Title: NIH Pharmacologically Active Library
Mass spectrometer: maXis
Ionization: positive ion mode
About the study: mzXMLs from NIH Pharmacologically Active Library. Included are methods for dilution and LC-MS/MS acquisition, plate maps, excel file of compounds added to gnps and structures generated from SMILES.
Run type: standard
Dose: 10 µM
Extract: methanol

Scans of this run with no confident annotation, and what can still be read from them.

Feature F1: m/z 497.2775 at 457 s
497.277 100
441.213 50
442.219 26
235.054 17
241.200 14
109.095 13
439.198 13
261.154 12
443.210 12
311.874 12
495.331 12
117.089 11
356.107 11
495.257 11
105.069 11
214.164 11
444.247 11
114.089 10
Best ion formula, uncertain: C28H43NaO4P+. This ion alone may not settle the call.

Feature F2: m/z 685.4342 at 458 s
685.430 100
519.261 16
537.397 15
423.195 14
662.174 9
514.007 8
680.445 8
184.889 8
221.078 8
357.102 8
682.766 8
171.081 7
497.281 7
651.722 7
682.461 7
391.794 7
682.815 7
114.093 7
Ion formula C42H63NaO4P+; adduct and structure open. This ion alone may not settle the call.

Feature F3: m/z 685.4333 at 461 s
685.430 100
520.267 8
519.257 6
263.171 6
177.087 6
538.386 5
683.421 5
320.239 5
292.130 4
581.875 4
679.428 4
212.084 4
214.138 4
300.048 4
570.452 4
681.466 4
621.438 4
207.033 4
Best ion formula, uncertain: C42H63NaO4P+. This ion alone may not settle the call.

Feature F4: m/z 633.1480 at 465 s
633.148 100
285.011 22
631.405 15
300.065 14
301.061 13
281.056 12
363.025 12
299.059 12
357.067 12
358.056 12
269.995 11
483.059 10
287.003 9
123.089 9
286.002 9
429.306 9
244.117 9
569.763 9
Best ion formula, uncertain: C27H30NaO16+. This ion alone may not settle the call.

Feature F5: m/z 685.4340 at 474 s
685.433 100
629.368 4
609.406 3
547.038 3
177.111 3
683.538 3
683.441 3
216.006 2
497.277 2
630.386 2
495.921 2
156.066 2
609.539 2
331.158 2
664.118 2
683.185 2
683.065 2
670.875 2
Ion formula C42H63NaO4P+; adduct and structure open. This ion alone may not settle the call.

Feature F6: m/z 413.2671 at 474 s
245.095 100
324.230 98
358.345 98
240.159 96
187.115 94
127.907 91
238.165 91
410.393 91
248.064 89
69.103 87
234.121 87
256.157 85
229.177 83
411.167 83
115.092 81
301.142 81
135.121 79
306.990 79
Best ion formula, uncertain: C24H38NaO4+. A better scan would help confirm this. Much of the strong signal is not assigned to this ion.

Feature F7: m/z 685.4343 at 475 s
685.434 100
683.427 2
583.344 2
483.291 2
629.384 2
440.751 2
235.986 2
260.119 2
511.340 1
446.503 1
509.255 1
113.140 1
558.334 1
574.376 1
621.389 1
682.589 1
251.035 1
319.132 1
Best ion formula, uncertain: C42H63NaO4P+. This ion alone may not settle the call.

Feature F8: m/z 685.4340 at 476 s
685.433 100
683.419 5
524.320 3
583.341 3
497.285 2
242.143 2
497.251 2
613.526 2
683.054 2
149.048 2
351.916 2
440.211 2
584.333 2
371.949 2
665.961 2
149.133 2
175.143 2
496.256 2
Ion formula C42H63NaO4P+; adduct and structure open. This ion alone may not settle the call.

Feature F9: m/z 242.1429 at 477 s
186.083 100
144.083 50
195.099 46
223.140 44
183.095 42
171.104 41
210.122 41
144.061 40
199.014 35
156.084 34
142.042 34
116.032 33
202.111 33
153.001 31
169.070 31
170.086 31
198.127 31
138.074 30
Best ion formula, uncertain: C10H20N5S+. Much of the strong signal is not assigned to this ion.

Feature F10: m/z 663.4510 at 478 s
495.259 100 C30H40O4P+
439.200 58 C26H32O4P+
383.138 48 C22H24O4P+
496.259 43
551.323 42 C34H48O4P+
327.074 28 C18H16O4P+
440.201 21
552.327 18
607.385 15 C38H56O4P+ (C4H8 lost)
251.043 12 C12H12O4P+
384.143 11
553.337 10 C34H50O4P+
608.391 10
497.265 10
221.058 10
661.366 9
661.405 9
106.061 9
Best ion formula, uncertain: C42H64O4P+. Confidence 0.90.
Structure candidates for C42H63O4P [M+H]+, most likely first: 0.21 Tris(2,4-di-tert-butylphenyl)phosphate, CC(C)(C)c1ccc(OP(=O)(Oc2ccc(C(C)(C)C)cc2C(C)(C)C)Oc2ccc(C(C)(C)C)cc2C(C)(C)C)c(C(C)(C)C)c1 | 0.03 tris(2,5-ditert-butylphenyl) phosphate, CC(C)(C)c1ccc(C(C)(C)C)c(OP(=O)(Oc2cc(C(C)(C)C)ccc2C(C)(C)C)Oc2cc(C(C)(C)C)ccc2C(C)(C)C)c1 | 0.76 other

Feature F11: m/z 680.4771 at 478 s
495.265 100 C30H40O4P+
496.267 86
439.204 72 C26H32O4P+
383.141 70 C22H24O4P+
551.328 69 C34H48O4P+
607.383 61 C38H56O4P+ (C4H11N lost)
552.329 42
608.401 41
328.080 31
553.333 27
677.457 25
439.373 21
663.448 21 C42H64O4P+ (NH3 lost)
665.441 21
664.447 20 C41H63NO4P+ (CH4 lost)
384.156 18
127.050 18 C3H12O3P+
611.353 18
Best ion formula, uncertain: C42H67NO4P+. A better scan would help confirm this. Confidence 0.77.

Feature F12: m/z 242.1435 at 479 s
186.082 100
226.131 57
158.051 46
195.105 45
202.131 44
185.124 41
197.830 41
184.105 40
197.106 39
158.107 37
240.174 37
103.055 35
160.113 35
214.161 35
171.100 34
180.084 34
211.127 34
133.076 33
[M+H]+ of C10H19N5S; best candidate, uncertain: Terbutryn, CCNc1nc(NC(C)(C)C)nc(SC)n1. Much of the strong signal is not assigned to this ion.

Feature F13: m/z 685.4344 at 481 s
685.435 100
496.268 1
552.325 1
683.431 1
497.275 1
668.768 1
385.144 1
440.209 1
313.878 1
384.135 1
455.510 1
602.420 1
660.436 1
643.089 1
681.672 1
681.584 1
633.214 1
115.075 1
Best ion formula, uncertain: C42H63NaO4P+. This ion alone may not settle the call.

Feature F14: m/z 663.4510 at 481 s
495.264 100 C30H40O4P+
439.202 88 C26H32O4P+
383.139 58 C22H24O4P+
551.325 58 C34H48O4P+
496.269 47
552.329 34
440.202 24
327.075 21 C18H16O4P+
607.390 17 C38H56O4P+ (C4H8 lost)
384.144 16
328.082 14
497.272 13
608.384 11
663.449 9 C42H64O4P+ (precursor)
553.346 9 C34H50O4P+
661.453 7
251.048 6
307.103 6
[M+H]+ of C42H63O4P, probably Tris(2,4-di-tert-butylphenyl)phosphate, CC(C)(C)c1ccc(OP(=O)(Oc2ccc(C(C)(C)C)cc2C(C)(C)C)Oc2ccc(C(C)(C)C)cc2C(C)(C)C)c(C(C)(C)C)c1. Class: Organic phosphoric acids and derivatives. Confidence 0.81.
Structure candidates for C42H63O4P [M+H]+, most likely first: 0.81 Tris(2,4-di-tert-butylphenyl)phosphate, CC(C)(C)c1ccc(OP(=O)(Oc2ccc(C(C)(C)C)cc2C(C)(C)C)Oc2ccc(C(C)(C)C)cc2C(C)(C)C)c(C(C)(C)C)c1 | 0.19 other

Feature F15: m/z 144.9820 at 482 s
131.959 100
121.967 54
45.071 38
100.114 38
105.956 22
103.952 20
Likely inorganic or metal-containing ion. A better scan would help confirm this. Confidence 0.76.

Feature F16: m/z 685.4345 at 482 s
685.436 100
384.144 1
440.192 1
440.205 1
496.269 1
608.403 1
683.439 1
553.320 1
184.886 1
[M+Na]+ of C42H63O4P, probably Tris(2,4-di-tert-butylphenyl)phosphate, CC(C)(C)c1ccc(OP(=O)(Oc2ccc(C(C)(C)C)cc2C(C)(C)C)Oc2ccc(C(C)(C)C)cc2C(C)(C)C)c(C(C)(C)C)c1. Class: Organic phosphoric acids and derivatives. This ion alone may not settle the call. Confidence 0.75.

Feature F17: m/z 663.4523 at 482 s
495.263 100 C30H40O4P+
439.202 52 C26H32O4P+
383.139 49 C22H24O4P+
551.326 44 C34H48O4P+
496.270 24
327.077 20
552.326 20
440.206 19
607.386 13 C38H56O4P+ (C4H8 lost)
384.141 12
497.272 8
251.045 6 C12H12O4P+
307.107 5 C16H20O4P+
608.392 5
328.077 5
553.331 5
385.152 4
252.057 4
[M+H]+ of C42H63O4P, probably Tris(2,4-di-tert-butylphenyl)phosphate, CC(C)(C)c1ccc(OP(=O)(Oc2ccc(C(C)(C)C)cc2C(C)(C)C)Oc2ccc(C(C)(C)C)cc2C(C)(C)C)c(C(C)(C)C)c1. Class: Organic phosphoric acids and derivatives. Confidence 0.82.
Structure candidates for C42H63O4P [M+H]+, most likely first: 0.82 Tris(2,4-di-tert-butylphenyl)phosphate, CC(C)(C)c1ccc(OP(=O)(Oc2ccc(C(C)(C)C)cc2C(C)(C)C)Oc2ccc(C(C)(C)C)cc2C(C)(C)C)c(C(C)(C)C)c1 | 0.18 other

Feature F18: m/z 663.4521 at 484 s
495.264 100 C30H40O4P+
439.201 69 C26H32O4P+
383.140 62 C22H24O4P+
551.326 58 C34H48O4P+
496.267 29
327.076 27
552.329 27
440.206 24
607.389 21 C38H56O4P+ (C4H8 lost)
251.044 13 C12H12O4P+
608.394 13
384.143 11
328.079 9
497.266 8
307.106 7 C16H20O4P+
553.332 6
441.215 5 C26H34O4P+
147.114 3
[M+H]+ of C42H63O4P, probably Tris(2,4-di-tert-butylphenyl)phosphate, CC(C)(C)c1ccc(OP(=O)(Oc2ccc(C(C)(C)C)cc2C(C)(C)C)Oc2ccc(C(C)(C)C)cc2C(C)(C)C)c(C(C)(C)C)c1. Confidence 0.82.
Structure candidates for C42H63O4P [M+H]+, most likely first: 0.82 Tris(2,4-di-tert-butylphenyl)phosphate, CC(C)(C)c1ccc(OP(=O)(Oc2ccc(C(C)(C)C)cc2C(C)(C)C)Oc2ccc(C(C)(C)C)cc2C(C)(C)C)c(C(C)(C)C)c1 | 0.18 other

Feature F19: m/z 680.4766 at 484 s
495.265 100 C30H40O4P+
551.330 88 C34H48O4P+
439.200 74 C26H32O4P+
607.389 41 C38H56O4P+ (C4H11N lost)
383.140 41 C22H24O4P+
552.330 30
608.393 26
496.271 23
327.077 17
663.446 15 C42H64O4P+ (NH3 lost)
440.208 14
664.458 13
497.271 13
384.138 12 C21H23NO4P+
553.331 10
251.045 8 C12H12O4P+
677.444 6
609.385 6
[M+NH4]+ of C42H63O4P, probably Tris(2,4-di-tert-butylphenyl)phosphate, CC(C)(C)c1ccc(OP(=O)(Oc2ccc(C(C)(C)C)cc2C(C)(C)C)Oc2ccc(C(C)(C)C)cc2C(C)(C)C)c(C(C)(C)C)c1. Confidence 0.83.
Structure candidates for C42H63O4P [M+NH4]+, most likely first: 0.83 Tris(2,4-di-tert-butylphenyl)phosphate, CC(C)(C)c1ccc(OP(=O)(Oc2ccc(C(C)(C)C)cc2C(C)(C)C)Oc2ccc(C(C)(C)C)cc2C(C)(C)C)c(C(C)(C)C)c1 | 0.17 other

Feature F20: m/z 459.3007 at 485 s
235.051 100 C12H12O3P+
291.114 69 C16H20O3P+
347.175 37 C20H28O3P+
236.054 25
348.176 22
292.121 18
159.022 8
95.049 7
147.114 7
141.011 7
146.103 5
403.244 4
457.344 4
65.088 3
113.056 3
184.884 3
346.997 3
198.137 3
Likely formula C28H43O3P ([M+H]+, ion C28H44O3P+). Class: Benzene and substituted derivatives. Confidence 0.89.
Structure candidates for C28H43O3P [M+H]+, most likely first: 0.49 bis(2,4-ditert-butylphenyl) hydrogen phosphite, CC(C)(C)c1ccc(OP(O)Oc2ccc(C(C)(C)C)cc2C(C)(C)C)c(C(C)(C)C)c1 | 0.03 bis(3,5-ditert-butylphenyl) hydrogen phosphite, CC(C)(C)c1cc(OP(O)Oc2cc(C(C)(C)C)cc(C(C)(C)C)c2)cc(C(C)(C)C)c1 | 0.03 bis(3,4-ditert-butylphenyl) hydrogen phosphite, CC(C)(C)c1ccc(OP(O)Oc2ccc(C(C)(C)C)c(C(C)(C)C)c2)cc1C(C)(C)C | 0.45 other

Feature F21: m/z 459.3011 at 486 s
235.052 100
291.114 72 C16H20O3P+
347.176 53 C20H28O3P+
236.054 17
348.181 15
292.117 12
147.116 7 C11H15+
95.048 7
159.019 7 C6H8O3P+
141.008 5
217.039 5
293.117 3
161.133 3
148.120 3
350.184 2
Likely formula C28H43O3P ([M+H]+, ion C28H44O3P+). Confidence 0.90.
Structure candidates for C28H43O3P [M+H]+, most likely first: 0.49 bis(2,4-ditert-butylphenyl) hydrogen phosphite, CC(C)(C)c1ccc(OP(O)Oc2ccc(C(C)(C)C)cc2C(C)(C)C)c(C(C)(C)C)c1 | 0.03 bis(3,5-ditert-butylphenyl) hydrogen phosphite, CC(C)(C)c1cc(OP(O)Oc2cc(C(C)(C)C)cc(C(C)(C)C)c2)cc(C(C)(C)C)c1 | 0.03 bis(3,4-ditert-butylphenyl) hydrogen phosphite, CC(C)(C)c1ccc(OP(O)Oc2ccc(C(C)(C)C)c(C(C)(C)C)c2)cc1C(C)(C)C | 0.45 other

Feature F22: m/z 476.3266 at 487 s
347.176 100 C22H23N2O2+
235.050 95
291.113 60 C18H15N2O2+
236.056 29
348.179 27
147.117 21 C11H15+
292.112 17
235.002 10
184.867 9
253.260 8
257.046 8
95.048 8
159.023 8
108.061 7
141.013 7
217.198 7
251.044 7
290.205 7
Best ion formula, uncertain: C30H42N3O2+. Confidence 0.69.

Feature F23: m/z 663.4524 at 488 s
495.264 100 C30H40O4P+
439.203 73 C26H32O4P+
383.141 63 C22H24O4P+
551.327 42 C34H48O4P+
496.268 33
327.078 26
440.207 24
552.329 19
607.387 13 C38H56O4P+ (C4H8 lost)
384.142 11
328.080 7
251.046 7
608.391 6
497.273 5
307.109 5
553.333 4
441.206 3
385.146 3
[M+H]+ of C42H63O4P, probably Tris(2,4-di-tert-butylphenyl)phosphate, CC(C)(C)c1ccc(OP(=O)(Oc2ccc(C(C)(C)C)cc2C(C)(C)C)Oc2ccc(C(C)(C)C)cc2C(C)(C)C)c(C(C)(C)C)c1. Confidence 0.83.
Structure candidates for C42H63O4P [M+H]+, most likely first: 0.83 Tris(2,4-di-tert-butylphenyl)phosphate, CC(C)(C)c1ccc(OP(=O)(Oc2ccc(C(C)(C)C)cc2C(C)(C)C)Oc2ccc(C(C)(C)C)cc2C(C)(C)C)c(C(C)(C)C)c1 | 0.17 other

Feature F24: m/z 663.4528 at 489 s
495.265 100 C30H40O4P+
439.202 81 C26H32O4P+
383.140 52 C22H24O4P+
551.328 39 C34H48O4P+
496.267 33
327.078 27
440.205 23
552.331 21
384.145 18
607.391 13 C38H56O4P+ (C4H8 lost)
251.046 7
497.268 6
608.392 5
328.083 4
147.116 4
307.105 4
553.334 3
663.449 3 C42H64O4P+ (precursor)
[M+H]+ of C42H63O4P, probably Tris(2,4-di-tert-butylphenyl)phosphate, CC(C)(C)c1ccc(OP(=O)(Oc2ccc(C(C)(C)C)cc2C(C)(C)C)Oc2ccc(C(C)(C)C)cc2C(C)(C)C)c(C(C)(C)C)c1. Class: Organic phosphoric acids and derivatives. Confidence 0.83.
Structure candidates for C42H63O4P [M+H]+, most likely first: 0.83 Tris(2,4-di-tert-butylphenyl)phosphate, CC(C)(C)c1ccc(OP(=O)(Oc2ccc(C(C)(C)C)cc2C(C)(C)C)Oc2ccc(C(C)(C)C)cc2C(C)(C)C)c(C(C)(C)C)c1 | 0.17 other

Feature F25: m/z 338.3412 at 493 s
121.101 100 C9H13+
107.086 68 C8H11+
100.076 56 C5H10NO+
95.085 56 C7H11+
135.116 52 C10H15+
114.092 49 C6H12NO+
149.129 48
128.105 45 C7H14NO+
125.098 41 C8H13O+
109.102 35 C8H13+
125.133 34 C9H17+
338.338 33 C22H44NO+ (precursor)
97.103 30
102.089 28 C5H12NO+
111.117 27 C8H15+
171.159 26
156.175 26 C10H22N+
177.162 24 C13H21+
A weak lead: FA 22:1 amide, C22H43NO, [M+H]+. Confidence 0.58.
